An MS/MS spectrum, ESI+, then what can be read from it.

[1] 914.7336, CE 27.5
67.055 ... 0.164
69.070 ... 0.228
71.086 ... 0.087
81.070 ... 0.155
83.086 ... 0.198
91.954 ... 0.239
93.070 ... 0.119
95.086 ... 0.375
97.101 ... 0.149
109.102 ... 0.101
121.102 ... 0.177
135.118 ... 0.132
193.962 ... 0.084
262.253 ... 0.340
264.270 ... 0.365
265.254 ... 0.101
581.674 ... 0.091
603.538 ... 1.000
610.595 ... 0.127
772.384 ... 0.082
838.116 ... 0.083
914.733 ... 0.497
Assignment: Fragments with one fitting formula: 135.118 C10H15+, 121.102 C9H13+, 109.102 C8H13+, 97.101 C7H13+, 95.086 C7H11+, 93.070 C7H9+, 83.086 C6H11+, 81.070 C6H9+, 71.086 C5H11+, 69.070 C5H9+, 67.055 C5H7+. No formula scored well. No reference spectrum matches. The spectrum may be mixed. Retention 20.0 min.

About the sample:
Species: Mus musculus
Instrument: Thermo Q Exactive Orbitrap
This injection: medium: control diet; treatment: dimethyl fumarate; material: blood plasma; diet: ctrl; sample source: Plasma; chromatography: Reversed phase; Thermo Acclaim C30 (150 x 2.1mm,3um)
Dataset: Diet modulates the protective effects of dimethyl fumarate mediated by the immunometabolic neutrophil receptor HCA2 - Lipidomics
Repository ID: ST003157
